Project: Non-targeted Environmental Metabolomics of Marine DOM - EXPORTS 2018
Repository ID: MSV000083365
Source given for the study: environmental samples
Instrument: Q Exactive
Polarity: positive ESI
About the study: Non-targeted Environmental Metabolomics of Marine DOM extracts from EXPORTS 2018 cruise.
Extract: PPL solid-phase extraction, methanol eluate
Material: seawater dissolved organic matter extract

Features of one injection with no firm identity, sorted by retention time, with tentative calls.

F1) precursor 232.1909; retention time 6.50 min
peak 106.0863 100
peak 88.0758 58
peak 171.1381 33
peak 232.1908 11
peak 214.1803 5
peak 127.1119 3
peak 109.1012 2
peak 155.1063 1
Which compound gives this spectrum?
Likely N,N-bis(2-hydroxyethyl)octanamide, CCCCCCCC(=O)N(CCO)CCO (C12H25NO3, [M+H]+). Class: Fatty Acyls.
Ranked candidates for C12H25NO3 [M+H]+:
0.78 N,N-bis(2-hydroxyethyl)octanamide, CCCCCCCC(=O)N(CCO)CCO
0.22 not listed
Assigned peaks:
88.0758 C4H10NO+
106.0863 C4H12NO2+ (*N(CCO)CCO)
171.1381 C10H19O2+ loss of C2H7NO
214.1803 C12H24NO2+ loss of H2O
232.1908 precursor

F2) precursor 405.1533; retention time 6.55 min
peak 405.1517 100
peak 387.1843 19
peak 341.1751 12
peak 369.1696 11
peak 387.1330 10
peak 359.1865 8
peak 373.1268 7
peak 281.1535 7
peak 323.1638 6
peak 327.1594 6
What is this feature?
Probably not a sample metabolite as such: calcium adduct ion, CaC16H31NO6S+.

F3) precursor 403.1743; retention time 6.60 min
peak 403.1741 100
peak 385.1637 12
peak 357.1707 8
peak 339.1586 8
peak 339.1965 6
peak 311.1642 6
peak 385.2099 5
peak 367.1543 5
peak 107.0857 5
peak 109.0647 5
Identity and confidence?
Best ion formula, uncertain: C22H27O7+. A better scan would help confirm this.
Assigned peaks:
107.0857 C8H11+
109.0647 C7H9O+
311.1642 C20H23O3+ loss of C2H4O4
339.1586 C21H23O4+ loss of CH2O2 + H2O
357.1707 C21H25O5+ loss of CH2O2
367.1543 C22H23O5+ loss of 2 H2O
385.1637 C22H25O6+ loss of H2O
403.1741 precursor

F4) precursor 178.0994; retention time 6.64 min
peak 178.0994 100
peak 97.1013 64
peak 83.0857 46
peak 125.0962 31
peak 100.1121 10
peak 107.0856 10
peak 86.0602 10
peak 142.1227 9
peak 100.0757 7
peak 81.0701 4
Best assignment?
[M+H]+ of C8H16ClNO; best candidate, uncertain: 8-chlorooctanamide, NC(=O)CCCCCCCCl. Class: Fatty Acyls.
Ranked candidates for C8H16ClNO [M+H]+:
0.64 8-chlorooctanamide, NC(=O)CCCCCCCCl
0.36 not listed
Assigned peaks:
81.0701 C6H9+ loss of C2H8ClNO
83.0857 C6H11+ loss of C2H6ClNO
86.0602 C4H8NO+ loss of C4H9Cl
97.1013 C7H13+ loss of CH4ClNO
100.0757 C5H10NO+ loss of C3H7Cl
100.1121 C6H14N+ loss of C2H3ClO
142.1227 C8H16NO+ loss of HCl
178.0994 precursor

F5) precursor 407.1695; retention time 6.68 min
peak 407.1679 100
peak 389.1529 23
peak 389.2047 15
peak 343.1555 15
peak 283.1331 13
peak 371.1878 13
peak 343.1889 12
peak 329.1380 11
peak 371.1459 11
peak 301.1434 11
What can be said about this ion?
Likely formula C21H26O8 ([M+H]+, ion C21H27O8+).
Assigned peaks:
283.1331 C18H19O3+
301.1434 C18H21O4+
329.1380 C19H21O5+ loss of C2H6O3
407.1679 precursor

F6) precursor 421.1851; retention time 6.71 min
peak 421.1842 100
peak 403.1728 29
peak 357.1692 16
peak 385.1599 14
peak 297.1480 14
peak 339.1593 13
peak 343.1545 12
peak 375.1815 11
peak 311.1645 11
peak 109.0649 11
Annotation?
Likely formula C22H28O8 ([M+H]+, ion C22H29O8+).
Ranked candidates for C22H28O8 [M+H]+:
0.10 CC1CC12C(=O)C1=C(C(=O)C2O)C2(C)CCCC(C)(CC(=O)O)C2C(O)C1OC=O
0.90 not listed
Assigned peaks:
109.0649 C7H9O+
297.1480 C19H21O3+
311.1645 C20H23O3+
339.1593 C21H23O4+ loss of CH6O4
343.1545 C20H23O5+ loss of C2H6O3
357.1692 C21H25O5+ loss of CH2O2 + H2O
375.1815 C21H27O6+ loss of CH2O2
421.1842 precursor

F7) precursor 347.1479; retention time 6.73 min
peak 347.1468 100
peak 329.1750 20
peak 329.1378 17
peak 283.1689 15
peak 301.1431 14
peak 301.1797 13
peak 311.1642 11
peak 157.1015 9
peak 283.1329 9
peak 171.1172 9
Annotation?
Precursor loses H2O to 329.1378, CH2O2 to 301.1431, CH2O2 + H2O to 283.1329. Low-mass fragments fit 171.1172 C13H15+, 157.1015 C12H13+.

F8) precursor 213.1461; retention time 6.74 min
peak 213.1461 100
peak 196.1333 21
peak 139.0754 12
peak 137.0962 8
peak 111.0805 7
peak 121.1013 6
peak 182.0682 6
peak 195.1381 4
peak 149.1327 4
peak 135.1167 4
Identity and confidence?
Best ion formula, uncertain: C10H22NaO3+. Another ion of the same compound would help confirm this.

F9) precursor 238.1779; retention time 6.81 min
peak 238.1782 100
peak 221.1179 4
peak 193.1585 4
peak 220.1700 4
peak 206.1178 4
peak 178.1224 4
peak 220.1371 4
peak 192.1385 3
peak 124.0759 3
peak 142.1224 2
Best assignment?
Ion formula C12H25NNaO2+; adduct and structure open. Another ion of the same compound would help confirm this.

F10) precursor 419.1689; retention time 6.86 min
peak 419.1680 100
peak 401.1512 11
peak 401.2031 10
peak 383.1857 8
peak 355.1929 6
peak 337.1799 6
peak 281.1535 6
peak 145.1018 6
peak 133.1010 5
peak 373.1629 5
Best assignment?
Best ion formula, uncertain: C22H27O8+. A better scan would help confirm this.
Assigned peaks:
133.1010 C10H13+
145.1018 C11H13+
281.1535 C19H21O2+
419.1680 precursor

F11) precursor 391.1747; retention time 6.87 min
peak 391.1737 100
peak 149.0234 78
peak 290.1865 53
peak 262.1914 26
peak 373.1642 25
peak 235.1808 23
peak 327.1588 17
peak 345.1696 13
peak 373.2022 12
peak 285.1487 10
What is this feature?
Likely formula C21H26O7 ([M+H]+, ion C21H27O7+). A better scan would help confirm this.
Assigned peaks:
149.0234 C8H5O3+
285.1487 C18H21O3+
327.1588 C20H23O4+ loss of CH2O2 + H2O
345.1696 C20H25O5+ loss of CH2O2
373.1642 C21H25O6+ loss of H2O
391.1737 precursor

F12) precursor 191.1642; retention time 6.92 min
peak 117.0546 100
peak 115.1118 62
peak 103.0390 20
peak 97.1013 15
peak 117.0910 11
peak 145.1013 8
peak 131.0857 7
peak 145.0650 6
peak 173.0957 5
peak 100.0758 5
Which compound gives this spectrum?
Best ion formula, uncertain: C10H23O3+.

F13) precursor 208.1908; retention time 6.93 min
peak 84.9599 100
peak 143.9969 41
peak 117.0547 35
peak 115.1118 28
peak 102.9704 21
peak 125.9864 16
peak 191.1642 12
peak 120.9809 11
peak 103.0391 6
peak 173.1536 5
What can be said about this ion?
Best ion formula, uncertain: C10H26NO3+. Another ion of the same compound would help confirm this. Much of the strong signal is not assigned to this ion.

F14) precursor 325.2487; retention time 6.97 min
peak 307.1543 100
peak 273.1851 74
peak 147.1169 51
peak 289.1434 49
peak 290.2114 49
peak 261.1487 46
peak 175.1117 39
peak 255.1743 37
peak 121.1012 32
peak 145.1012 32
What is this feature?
Best ion formula, uncertain: C18H33N2O3+. Another ion of the same compound would help confirm this.
Assigned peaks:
121.1012 C9H13+
145.1012 C11H13+
147.1169 C11H15+
175.1117 C12H15O+
290.2114 C18H28NO2+ loss of H2O + NH3

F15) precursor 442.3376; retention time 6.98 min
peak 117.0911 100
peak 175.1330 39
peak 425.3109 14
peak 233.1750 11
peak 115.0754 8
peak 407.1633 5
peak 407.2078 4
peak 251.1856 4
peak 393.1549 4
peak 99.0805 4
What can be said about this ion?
Likely PPG (7), CC(O)COC(C)COC(C)COC(C)COC(C)COC(C)COC(C)CO (C21H44O8, [M+NH4]+). Class: Organooxygen compounds.
Ranked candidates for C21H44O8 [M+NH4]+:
0.73 PPG (7), CC(O)COC(C)COC(C)COC(C)COC(C)COC(C)COC(C)CO
0.04 CC(O)COCC(C)OCC(C)OCC(C)OCC(C)OCC(C)OCC(C)O
0.23 not listed
Assigned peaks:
115.0754 C6H11O2+
117.0911 C6H13O2+
175.1330 C9H19O3+
233.1750 C12H25O4+
251.1856 C12H27O5+
425.3109 C21H45O8+ loss of NH3

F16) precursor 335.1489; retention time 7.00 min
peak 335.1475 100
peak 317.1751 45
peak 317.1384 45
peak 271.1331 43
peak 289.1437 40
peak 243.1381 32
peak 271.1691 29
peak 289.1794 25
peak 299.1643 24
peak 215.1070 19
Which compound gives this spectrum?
Likely formula C18H22O6 ([M+H]+, ion C18H23O6+).
Assigned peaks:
215.1070 C14H15O2+
243.1381 C16H19O2+ loss of C2H4O4
271.1331 C17H19O3+ loss of CH2O2 + H2O
289.1437 C17H21O4+ loss of CH2O2
317.1384 C18H21O5+ loss of H2O
335.1475 precursor

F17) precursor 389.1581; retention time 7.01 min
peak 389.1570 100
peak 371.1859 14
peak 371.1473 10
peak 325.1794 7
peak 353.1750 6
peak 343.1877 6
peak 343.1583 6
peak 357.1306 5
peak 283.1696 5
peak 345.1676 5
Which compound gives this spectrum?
Best ion formula, uncertain: C19H26NaO7+.
Assigned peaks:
345.1676 C18H26NaO5+ loss of CO2
357.1306 C18H22NaO6+ loss of CH4O
371.1473 C19H24NaO6+ loss of H2O
389.1570 precursor

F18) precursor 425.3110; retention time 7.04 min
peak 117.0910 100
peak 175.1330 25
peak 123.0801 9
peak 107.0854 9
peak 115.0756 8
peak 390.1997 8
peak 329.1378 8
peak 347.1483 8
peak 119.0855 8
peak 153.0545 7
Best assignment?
Likely PPG (7), CC(O)COC(C)COC(C)COC(C)COC(C)COC(C)COC(C)CO (C21H44O8, [M+H]+). Class: Organooxygen compounds.
Ranked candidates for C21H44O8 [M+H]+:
0.83 PPG (7), CC(O)COC(C)COC(C)COC(C)COC(C)COC(C)COC(C)CO
0.17 not listed
Assigned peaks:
107.0854 C8H11+
115.0756 C6H11O2+
117.0910 C6H13O2+
119.0855 C9H11+
123.0801 C8H11O+
153.0545 C8H9O3+
175.1330 C9H19O3+

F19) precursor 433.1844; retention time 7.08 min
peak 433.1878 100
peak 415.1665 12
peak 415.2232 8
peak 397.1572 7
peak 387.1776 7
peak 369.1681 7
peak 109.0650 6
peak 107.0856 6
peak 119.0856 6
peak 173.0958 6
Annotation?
Best ion formula, uncertain: C23H29O8+. A better scan would help confirm this.
Assigned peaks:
107.0856 C8H11+
109.0650 C7H9O+
119.0856 C9H11+
173.0958 C12H13O+
433.1878 precursor

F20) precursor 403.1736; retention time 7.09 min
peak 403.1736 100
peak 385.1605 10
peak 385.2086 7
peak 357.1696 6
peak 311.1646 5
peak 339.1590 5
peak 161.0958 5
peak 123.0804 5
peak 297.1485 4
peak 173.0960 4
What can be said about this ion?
Best ion formula, uncertain: C20H28NaO7+. A better scan would help confirm this.
Assigned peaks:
123.0804 C8H11O+
161.0958 C11H13O+
173.0960 C12H13O+
297.1485 C19H21O3+
311.1646 C20H23O3+ loss of H5NaO4
403.1736 precursor

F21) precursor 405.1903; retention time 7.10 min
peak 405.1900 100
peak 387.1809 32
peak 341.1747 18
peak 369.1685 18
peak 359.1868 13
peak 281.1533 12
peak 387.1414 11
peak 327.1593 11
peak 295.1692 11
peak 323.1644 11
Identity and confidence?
Likely formula C22H28O7 ([M+H]+, ion C22H29O7+).
Assigned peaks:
281.1533 C19H21O2+
295.1692 C20H23O2+
323.1644 C21H23O3+ loss of CH6O4
327.1593 C20H23O4+ loss of C2H6O3
341.1747 C21H25O4+ loss of CH2O2 + H2O
387.1809 C22H27O6+ loss of H2O
405.1900 precursor

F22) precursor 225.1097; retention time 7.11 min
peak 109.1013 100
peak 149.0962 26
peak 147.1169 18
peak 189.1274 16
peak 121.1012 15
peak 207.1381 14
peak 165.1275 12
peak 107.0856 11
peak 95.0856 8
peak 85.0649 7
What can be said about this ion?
Best ion formula, uncertain: C10H18NaO4+.
Assigned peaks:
85.0649 C5H9O+
95.0856 C7H11+
107.0856 C8H11+
109.1013 C8H13+
121.1012 C9H13+
149.0962 C10H13O+ loss of H5NaO3

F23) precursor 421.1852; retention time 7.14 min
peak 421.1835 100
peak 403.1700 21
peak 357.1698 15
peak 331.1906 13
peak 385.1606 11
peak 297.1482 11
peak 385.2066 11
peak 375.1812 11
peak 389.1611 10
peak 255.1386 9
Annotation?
Likely formula C22H28O8 ([M+H]+, ion C22H29O8+).
Ranked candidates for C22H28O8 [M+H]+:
0.10 CC1CC12C(=O)C1=C(C(=O)C2O)C2(C)CCCC(C)(CC(=O)O)C2C(O)C1OC=O
0.90 not listed
Assigned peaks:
255.1386 C17H19O2+
297.1482 C19H21O3+
331.1906 C20H27O4+ loss of C2H2O4
357.1698 C21H25O5+ loss of CH2O2 + H2O
375.1812 C21H27O6+ loss of CH2O2
421.1835 precursor

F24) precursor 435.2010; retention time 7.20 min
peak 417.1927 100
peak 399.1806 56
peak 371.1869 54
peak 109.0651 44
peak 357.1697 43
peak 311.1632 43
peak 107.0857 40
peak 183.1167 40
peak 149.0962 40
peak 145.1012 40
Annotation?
Likely formula C23H30O8 ([M+H]+, ion C23H31O8+).
Assigned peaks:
107.0857 C8H11+
109.0651 C7H9O+
145.1012 C11H13+
149.0962 C10H13O+
183.1167 C14H15+
357.1697 C21H25O5+ loss of C2H6O3
399.1806 C23H27O6+ loss of 2 H2O

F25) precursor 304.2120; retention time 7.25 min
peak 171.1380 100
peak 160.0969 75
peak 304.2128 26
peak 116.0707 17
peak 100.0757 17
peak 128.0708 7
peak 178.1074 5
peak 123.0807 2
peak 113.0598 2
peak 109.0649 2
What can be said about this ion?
Likely formula C15H29NO5 ([M+H]+, ion C15H30NO5+).
Assigned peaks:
100.0757 C5H10NO+
116.0707 C5H10NO2+
128.0708 C6H10NO2+
160.0969 C7H14NO3+
171.1380 C10H19O2+
178.1074 C7H16NO4+
304.2128 precursor

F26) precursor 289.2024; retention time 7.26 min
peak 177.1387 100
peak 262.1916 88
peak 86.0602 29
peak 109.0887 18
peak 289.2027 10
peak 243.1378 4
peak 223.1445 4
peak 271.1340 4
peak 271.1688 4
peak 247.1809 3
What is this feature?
Precursor loses HCN to 262.1916. Low-mass fragments fit 86.0602 C4H8NO+. Candidate ion formulas, none certain: C16H25N4O+ (score 0.47, explains 78%).

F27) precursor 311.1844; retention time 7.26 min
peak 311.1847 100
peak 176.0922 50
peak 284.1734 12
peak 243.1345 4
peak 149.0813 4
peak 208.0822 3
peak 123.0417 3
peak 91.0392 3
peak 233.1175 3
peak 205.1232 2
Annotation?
Precursor loses HCN to 284.1734. Low-mass fragments fit 149.0813 C6H13O4+, 91.0392 C3H7O3+.

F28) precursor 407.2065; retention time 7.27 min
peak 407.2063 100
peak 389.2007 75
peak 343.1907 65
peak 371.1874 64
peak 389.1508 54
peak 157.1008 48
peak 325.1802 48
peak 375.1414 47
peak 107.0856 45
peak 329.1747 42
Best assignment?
Likely formula C22H30O7 ([M+H]+, ion C22H31O7+).
Assigned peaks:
107.0856 C8H11+
157.1008 C12H13+
325.1802 C21H25O3+ loss of CH6O4
329.1747 C20H25O4+ loss of C2H6O3
343.1907 C21H27O4+ loss of CH2O2 + H2O
407.2063 precursor

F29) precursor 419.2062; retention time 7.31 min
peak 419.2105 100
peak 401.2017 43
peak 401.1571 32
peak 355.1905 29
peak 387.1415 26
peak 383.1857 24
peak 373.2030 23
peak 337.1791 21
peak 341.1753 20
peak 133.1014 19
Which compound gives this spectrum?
Ion formula C23H31O7+; adduct and structure open.
Assigned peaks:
133.1014 C10H13+
337.1791 C22H25O3+ loss of CH6O4
341.1753 C21H25O4+ loss of C2H6O3
355.1905 C22H27O4+ loss of CH2O2 + H2O
383.1857 C23H27O5+ loss of 2 H2O
419.2105 precursor

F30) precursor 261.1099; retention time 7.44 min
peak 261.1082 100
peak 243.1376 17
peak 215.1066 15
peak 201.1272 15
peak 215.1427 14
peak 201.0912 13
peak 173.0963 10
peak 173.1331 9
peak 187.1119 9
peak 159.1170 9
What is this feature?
Low-mass fragments fit 159.1170 C12H15+.

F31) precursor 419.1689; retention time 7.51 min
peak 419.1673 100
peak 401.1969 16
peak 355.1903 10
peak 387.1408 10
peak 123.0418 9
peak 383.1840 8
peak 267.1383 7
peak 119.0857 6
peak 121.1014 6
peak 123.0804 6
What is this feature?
Best ion formula, uncertain: C20H28NaO8+. Another ion of the same compound would help confirm this.
Assigned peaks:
119.0857 C9H11+
121.1014 C9H13+
123.0418 C5H8NaO2+
123.0804 C8H11O+
267.1383 C18H19O2+
387.1408 C19H24NaO7+ loss of CH4O
419.1673 precursor

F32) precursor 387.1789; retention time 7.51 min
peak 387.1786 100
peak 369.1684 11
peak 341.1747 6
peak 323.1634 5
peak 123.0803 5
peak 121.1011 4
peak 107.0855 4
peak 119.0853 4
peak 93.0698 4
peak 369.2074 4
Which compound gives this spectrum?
Best ion formula, uncertain: C20H28NaO6+. A better scan would help confirm this.
Assigned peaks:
93.0698 C7H9+
107.0855 C8H11+
119.0853 C9H11+
121.1011 C9H13+
123.0803 C8H11O+
369.1684 C20H26NaO5+ loss of H2O
387.1786 precursor

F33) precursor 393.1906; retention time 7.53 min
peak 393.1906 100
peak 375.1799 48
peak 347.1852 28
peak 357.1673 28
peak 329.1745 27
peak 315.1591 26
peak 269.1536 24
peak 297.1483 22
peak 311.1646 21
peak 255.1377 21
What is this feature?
Likely formula C21H28O7 ([M+H]+, ion C21H29O7+). Class: Prenol lipids.
Assigned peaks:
255.1377 C17H19O2+
269.1536 C18H21O2+
297.1483 C19H21O3+ loss of C2H8O4
311.1646 C20H23O3+ loss of CH6O4
315.1591 C19H23O4+ loss of C2H6O3
329.1745 C20H25O4+ loss of CH2O2 + H2O
347.1852 C20H27O5+ loss of CH2O2
375.1799 C21H27O6+ loss of H2O
393.1906 precursor

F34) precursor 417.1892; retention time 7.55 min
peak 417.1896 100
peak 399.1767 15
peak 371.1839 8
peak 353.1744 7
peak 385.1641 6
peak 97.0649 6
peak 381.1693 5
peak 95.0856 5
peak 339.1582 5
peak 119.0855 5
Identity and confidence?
Best ion formula, uncertain: C21H30NaO7+.
Assigned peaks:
95.0856 C7H11+
97.0649 C6H9O+
119.0855 C9H11+
371.1839 C20H28NaO5+ loss of CH2O2
417.1896 precursor
